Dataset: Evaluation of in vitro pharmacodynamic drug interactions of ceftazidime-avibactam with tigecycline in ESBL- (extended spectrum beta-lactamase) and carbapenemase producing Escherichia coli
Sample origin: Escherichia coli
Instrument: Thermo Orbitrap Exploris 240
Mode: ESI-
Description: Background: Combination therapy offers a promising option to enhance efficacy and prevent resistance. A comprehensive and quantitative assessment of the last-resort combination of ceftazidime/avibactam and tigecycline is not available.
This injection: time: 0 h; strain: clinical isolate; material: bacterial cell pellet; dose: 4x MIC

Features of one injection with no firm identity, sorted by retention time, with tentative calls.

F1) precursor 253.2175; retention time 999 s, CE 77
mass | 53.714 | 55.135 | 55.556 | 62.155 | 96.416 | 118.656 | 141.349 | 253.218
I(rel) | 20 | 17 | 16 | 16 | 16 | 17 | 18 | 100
Ion formula C16H29O2-; adduct and structure open. This scan alone may not settle the call. Much of the strong signal is not assigned to this ion. The spectrum may be mixed.

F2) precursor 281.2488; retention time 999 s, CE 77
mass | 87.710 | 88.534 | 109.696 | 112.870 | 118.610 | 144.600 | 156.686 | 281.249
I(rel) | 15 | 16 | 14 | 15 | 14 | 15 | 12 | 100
Ion formula C18H33O2-; adduct and structure open. This scan alone may not settle the call. Much of the strong signal is not assigned to this ion.

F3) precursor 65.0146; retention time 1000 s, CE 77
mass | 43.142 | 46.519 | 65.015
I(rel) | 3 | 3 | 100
Ion formula C3HN2-; adduct and structure open. This scan alone may not settle the call.

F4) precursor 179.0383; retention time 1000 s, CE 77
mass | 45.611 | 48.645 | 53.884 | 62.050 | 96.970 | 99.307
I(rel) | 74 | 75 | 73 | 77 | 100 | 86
Ion formula probably C6H11O4S-. This scan alone may not settle the call. Much of the strong signal is not assigned to this ion.

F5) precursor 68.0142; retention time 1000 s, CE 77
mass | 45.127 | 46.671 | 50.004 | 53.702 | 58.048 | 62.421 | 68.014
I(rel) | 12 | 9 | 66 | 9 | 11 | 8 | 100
C3H2NO-; most likely C3H3NO as [M-H]-. No structure assigned. This scan alone may not settle the call. (p = 0.86).
Fragment ions: 68.014 precursor; 50.004 C3N-

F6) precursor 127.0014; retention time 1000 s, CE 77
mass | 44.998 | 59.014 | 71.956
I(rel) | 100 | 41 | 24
Reads as salt cluster ion (C3H4O4Na-). This scan alone may not settle the call. (p = 0.95)

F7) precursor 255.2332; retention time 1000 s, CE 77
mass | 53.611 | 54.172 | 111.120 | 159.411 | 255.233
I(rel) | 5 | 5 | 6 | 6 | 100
Ion formula C16H31O2-; adduct and structure open. This scan alone may not settle the call.

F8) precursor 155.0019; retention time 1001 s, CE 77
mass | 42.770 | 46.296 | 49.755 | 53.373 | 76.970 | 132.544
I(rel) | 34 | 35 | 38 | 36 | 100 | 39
Ion formula C3H7O5S-; adduct and structure open. This scan alone may not settle the call.
